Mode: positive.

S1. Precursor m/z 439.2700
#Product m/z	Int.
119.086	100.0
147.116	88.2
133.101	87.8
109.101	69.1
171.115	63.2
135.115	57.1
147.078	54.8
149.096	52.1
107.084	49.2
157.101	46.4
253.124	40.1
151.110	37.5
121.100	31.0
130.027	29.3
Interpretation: Small ions: 157.101 C12H13+, 133.101 C10H13+, 119.086 C9H11+, 109.101 C8H13+. No confident formula. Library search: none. tR 9.8 min.

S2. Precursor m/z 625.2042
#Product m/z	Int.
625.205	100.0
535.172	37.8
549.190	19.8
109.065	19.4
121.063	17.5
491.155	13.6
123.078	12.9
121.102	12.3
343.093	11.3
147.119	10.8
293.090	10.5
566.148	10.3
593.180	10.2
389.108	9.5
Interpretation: Precursor loses CH4O to 593.180. Small ions: 109.065 C7H9O+. No confident formula. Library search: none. tR 9.8 min.

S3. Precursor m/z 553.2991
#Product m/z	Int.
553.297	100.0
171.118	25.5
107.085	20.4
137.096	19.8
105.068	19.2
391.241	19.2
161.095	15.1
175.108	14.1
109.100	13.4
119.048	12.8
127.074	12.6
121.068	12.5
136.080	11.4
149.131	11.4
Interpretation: No confident formula. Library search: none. tR 9.8 min.

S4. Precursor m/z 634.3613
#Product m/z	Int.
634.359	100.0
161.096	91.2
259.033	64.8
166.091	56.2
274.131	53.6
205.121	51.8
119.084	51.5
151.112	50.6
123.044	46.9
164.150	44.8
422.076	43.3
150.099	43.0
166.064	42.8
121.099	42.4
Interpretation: No confident formula. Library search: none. tR 9.9 min.

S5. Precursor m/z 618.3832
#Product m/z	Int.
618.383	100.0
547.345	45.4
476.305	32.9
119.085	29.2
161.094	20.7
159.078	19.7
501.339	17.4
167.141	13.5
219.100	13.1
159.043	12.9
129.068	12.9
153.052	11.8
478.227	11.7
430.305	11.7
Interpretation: Small ions: 119.085 C9H11+. No confident formula. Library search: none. tR 9.9 min.

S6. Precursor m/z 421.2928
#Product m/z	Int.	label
107.085	100.0	C8H11+
105.068	94.4	C8H9+
121.100	69.6	C9H13+
109.064	66.1	C7H9O+
131.084	54.6	C10H11+
143.086	52.5
117.071	50.2	C9H9+
123.079	49.9	C8H11O+
151.125	37.2
147.115	36.9
127.076	31.5	C7H11O2+
108.042	31.0
101.013	30.1
133.100	29.7	C10H13+
Interpretation: Tentative composition C25H41O5+. tR 9.9 min.

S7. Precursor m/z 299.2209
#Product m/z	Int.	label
105.069	100.0	C8H9+
129.071	39.5
171.118	33.6
161.094	26.4	C11H13O+
133.098	25.9
211.084	24.7
109.101	20.1	C8H13+
131.086	17.1	C10H11+
115.055	15.8
142.071	10.9
180.092	10.9
173.095	5.2
147.079	4.9	C10H11O+
193.159	4.6	C13H21O+
Interpretation: Tentative composition C17H31O4+. This ion alone may not settle the call. tR 9.9 min.

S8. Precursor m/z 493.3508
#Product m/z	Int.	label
109.101	100.0	C8H13+
105.070	85.5	C8H9+
107.084	66.1	C8H11+
133.100	64.4	C10H13+
135.081	57.7	C9H11O+
159.115	43.8	C12H15+
147.116	42.4	C11H15+
137.131	37.3	C10H17+
161.096	34.7	C11H13O+
165.090	34.5	C10H13O2+
153.091	34.4	C9H13O2+
197.129	34.0
119.047	33.4
113.094	32.9	C7H13O+
Interpretation: Tentative composition C29H49O6+. tR 9.9 min.

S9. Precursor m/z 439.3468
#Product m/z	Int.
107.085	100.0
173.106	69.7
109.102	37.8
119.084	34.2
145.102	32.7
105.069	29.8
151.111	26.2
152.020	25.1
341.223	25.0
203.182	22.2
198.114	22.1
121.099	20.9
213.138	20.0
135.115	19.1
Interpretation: Small ions: 145.102 C11H13+, 109.102 C8H13+, 107.085 C8H11+. No confident formula. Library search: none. tR 9.9 min.

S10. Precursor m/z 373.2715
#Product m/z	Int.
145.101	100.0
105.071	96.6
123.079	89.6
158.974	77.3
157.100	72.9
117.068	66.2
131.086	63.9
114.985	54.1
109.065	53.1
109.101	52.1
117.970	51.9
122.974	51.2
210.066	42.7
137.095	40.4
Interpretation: Small ions: 145.101 C11H13+, 131.086 C10H11+, 109.101 C8H13+. No confident formula. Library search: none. tR 10.0 min.

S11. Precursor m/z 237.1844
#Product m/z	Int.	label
105.069	100.0	C8H9+
108.057	26.8
131.084	25.0
157.101	21.9	C12H13+ (loss of C3H12O2)
151.056	21.5
207.115	19.2
133.100	18.6	C10H13+
165.068	16.0
169.103	13.5
125.038	12.7
137.095	10.7	C9H13O+
181.099	8.9
113.040	8.7
119.084	6.9	C9H11+
Interpretation: Tentative composition C15H25O2+. tR 10.0 min.

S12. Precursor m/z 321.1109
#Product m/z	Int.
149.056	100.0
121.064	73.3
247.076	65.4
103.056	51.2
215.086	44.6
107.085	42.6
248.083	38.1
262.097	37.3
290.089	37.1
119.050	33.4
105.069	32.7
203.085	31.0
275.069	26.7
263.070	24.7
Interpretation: Precursor loses C2H6O to 275.069. Small ions: 105.069 C8H9+. No confident formula. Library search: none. tR 10.0 min.

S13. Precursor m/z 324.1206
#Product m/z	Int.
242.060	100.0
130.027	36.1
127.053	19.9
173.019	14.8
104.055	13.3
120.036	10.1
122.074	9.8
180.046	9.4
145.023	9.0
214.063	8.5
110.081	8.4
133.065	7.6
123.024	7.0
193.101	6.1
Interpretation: The ion is C17H17F3NO2+. Some main peaks are unassigned, so the spectrum may be mixed. tR 10.1 min.

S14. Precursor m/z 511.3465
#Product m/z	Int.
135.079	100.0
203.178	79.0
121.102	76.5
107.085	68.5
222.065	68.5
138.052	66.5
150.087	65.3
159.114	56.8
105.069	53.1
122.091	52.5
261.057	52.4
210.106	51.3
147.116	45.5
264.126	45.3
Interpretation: Small ions: 121.102 C9H13+, 105.069 C8H9+. No confident formula. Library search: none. tR 10.1 min.

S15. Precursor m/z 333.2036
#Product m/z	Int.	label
105.069	100.0	C8H9+
105.033	97.5	C7H5O+
106.036	94.1
145.102	56.2
150.063	49.8
107.085	49.5	C8H11+
147.079	43.7	C10H11O+
117.067	36.5
149.060	34.5	C9H9O2+
141.070	34.4	C11H9+
130.076	31.0
123.079	28.1	C8H11O+
212.080	24.6
142.078	21.4
Interpretation: Tentative composition C20H29O4+. The call may need more than this one scan. tR 10.1 min.

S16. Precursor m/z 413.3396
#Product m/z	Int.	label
119.086	100.0	C9H11+
145.099	96.1	C11H13+
107.085	84.4	C8H11+
109.101	78.0	C8H13+
157.101	75.0	C12H13+
121.063	66.9
115.085	64.9
105.070	63.5	C8H9+
111.081	62.9	C7H11O+
121.099	59.6	C9H13+
169.102	59.3	C13H13+
116.070	59.3
161.095	56.7	C11H13O+
199.148	53.2	C15H19+
Interpretation: Tentative composition C28H45O2+. tR 10.1 min.
Ranked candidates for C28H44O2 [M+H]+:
- 1alpha-hydroxyvitamin D2, C=C1C(=CC=C2CCCC3(C)C2CCC3C(C)C=CC(C)C(C)C)CC(O)CC1O 23%
- none of these 77%

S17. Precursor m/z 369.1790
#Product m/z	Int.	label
119.084	100.0	C9H11+
126.983	86.0
105.069	64.6	C8H9+
156.009	64.3
131.082	63.1	C5H11N2O2+
122.975	60.9
148.988	56.8
106.071	55.1
157.101	53.5	C12H13+
142.999	44.1
117.070	34.1	C9H9+
111.082	33.7
132.101	33.2	C6H14NO2+
104.056	31.4
Interpretation: Tentative composition C21H25N2O4+. tR 10.1 min.
Ranked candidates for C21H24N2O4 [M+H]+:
- Cc1cccc(C2(C(=O)Nc3ccc(OCC(N)=O)cc3)CCOCC2)c1 6%
- Cc1ccc(C2(C(=O)Nc3ccc(OCC(N)=O)cc3)CCOCC2)cc1 4%
- none of these 90%

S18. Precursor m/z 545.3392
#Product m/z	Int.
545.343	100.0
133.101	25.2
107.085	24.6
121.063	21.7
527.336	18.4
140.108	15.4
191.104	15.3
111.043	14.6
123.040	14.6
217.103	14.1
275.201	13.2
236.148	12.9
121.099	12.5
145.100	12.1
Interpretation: Small ions: 133.101 C10H13+, 107.085 C8H11+. No confident formula. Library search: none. tR 10.1 min.

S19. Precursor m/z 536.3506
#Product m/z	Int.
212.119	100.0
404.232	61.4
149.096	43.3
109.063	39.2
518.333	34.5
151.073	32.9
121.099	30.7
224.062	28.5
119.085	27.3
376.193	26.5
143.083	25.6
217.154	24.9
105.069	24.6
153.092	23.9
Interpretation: Small ions: 153.092 C9H13O2+, 149.096 C10H13O+, 119.085 C9H11+, 105.069 C8H9+. No confident formula. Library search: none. tR 10.1 min.

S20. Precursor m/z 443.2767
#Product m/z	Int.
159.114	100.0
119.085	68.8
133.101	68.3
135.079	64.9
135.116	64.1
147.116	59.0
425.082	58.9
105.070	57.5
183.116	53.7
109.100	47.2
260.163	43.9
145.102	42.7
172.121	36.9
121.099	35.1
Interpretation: Small ions: 145.102 C11H13+, 133.101 C10H13+, 119.085 C9H11+, 105.070 C8H9+. No confident formula. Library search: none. tR 10.2 min.

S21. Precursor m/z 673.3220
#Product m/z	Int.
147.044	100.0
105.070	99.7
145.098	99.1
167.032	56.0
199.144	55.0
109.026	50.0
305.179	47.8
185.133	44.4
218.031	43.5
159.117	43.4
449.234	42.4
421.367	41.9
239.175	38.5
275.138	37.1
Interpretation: Small ions: 159.117 C12H15+, 105.070 C8H9+. No confident formula. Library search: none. tR 10.2 min.

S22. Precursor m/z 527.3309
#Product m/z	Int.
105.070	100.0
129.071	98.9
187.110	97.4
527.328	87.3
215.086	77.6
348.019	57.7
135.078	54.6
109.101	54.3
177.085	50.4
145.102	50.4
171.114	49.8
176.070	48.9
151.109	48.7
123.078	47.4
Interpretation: Small ions: 109.101 C8H13+, 105.070 C8H9+. No confident formula. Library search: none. tR 10.2 min.

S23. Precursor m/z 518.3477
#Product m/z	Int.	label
121.100	100.0	C9H13+
213.164	74.2	C16H21+
139.074	60.8	C8H11O2+
107.085	56.3	C8H11+
125.096	40.7	C8H13O+
147.117	38.6	C11H15+
161.133	34.6	C12H17+
111.078	34.4
181.026	28.8
187.147	26.8	C14H19+
101.098	26.1
207.176	25.3
119.084	23.2	C9H11+
135.117	23.1	C10H15+
Interpretation: Tentative composition C30H48NO6+. tR 10.2 min.

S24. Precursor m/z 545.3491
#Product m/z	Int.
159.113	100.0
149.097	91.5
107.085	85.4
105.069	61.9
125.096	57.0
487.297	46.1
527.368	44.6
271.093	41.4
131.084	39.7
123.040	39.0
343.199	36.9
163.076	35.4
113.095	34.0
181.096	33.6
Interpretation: Tentative composition C32H49O7+. tR 10.2 min.

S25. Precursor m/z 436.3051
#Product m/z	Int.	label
127.075	100.0	C7H11O2+
105.069	96.7	C8H9+
147.116	82.4	C11H15+
185.133	58.3	C14H17+
149.096	47.5	C10H13O+
145.099	45.9
131.085	43.7	C10H11+
121.066	41.6	C8H9O+
173.131	39.6	C13H17+
107.085	34.5	C8H11+
338.202	29.3
147.044	28.4	C9H7O2+
143.081	26.2
175.108	25.6
Interpretation: Tentative composition C25H42NO5+. tR 10.2 min.

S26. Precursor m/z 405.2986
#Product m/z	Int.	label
107.085	100.0	C8H11+
105.069	51.0	C8H9+
121.102	29.2	C9H13+
147.116	29.1	C11H15+
125.042	27.2
133.100	26.9	C10H13+
129.071	26.2	C10H9+
124.037	22.7
185.006	17.7
112.990	17.0
159.117	16.9	C12H15+
119.088	16.8
205.119	16.4
148.988	15.8
Interpretation: Tentative composition C25H41O4+. tR 10.3 min.

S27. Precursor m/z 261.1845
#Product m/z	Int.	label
105.069	100.0	C8H9+
107.084	59.3	C8H11+
119.084	44.3	C9H11+
117.068	39.4
169.106	36.4
131.082	31.9
115.052	28.8
109.062	27.5
153.871	22.1
143.089	17.2
157.100	12.1	C12H13+
146.071	5.0
Interpretation: Tentative composition C17H25O2+. tR 10.3 min.

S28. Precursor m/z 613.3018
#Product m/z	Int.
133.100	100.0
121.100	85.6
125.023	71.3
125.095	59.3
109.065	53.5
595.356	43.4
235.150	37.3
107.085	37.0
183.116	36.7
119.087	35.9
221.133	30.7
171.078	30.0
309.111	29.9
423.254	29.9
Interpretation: Small ions: 107.085 C8H11+. No confident formula. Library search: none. tR 10.3 min.

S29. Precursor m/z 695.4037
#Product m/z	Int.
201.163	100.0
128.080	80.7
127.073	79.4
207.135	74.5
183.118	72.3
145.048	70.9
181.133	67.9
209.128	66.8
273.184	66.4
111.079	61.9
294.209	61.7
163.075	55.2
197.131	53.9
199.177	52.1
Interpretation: No confident formula. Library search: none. tR 10.3 min.

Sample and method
Species: Oldenlandia diffusa
Mass spectrometer: 6545 Q-TOF LC/MS
Preparation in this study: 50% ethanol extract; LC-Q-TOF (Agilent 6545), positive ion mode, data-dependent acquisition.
Material: herbal medicine (traditional Chinese medicine) extract
Extract: 50% ethanol
Dataset: TCM BHSSC 50% EtOH extract Positive ion data
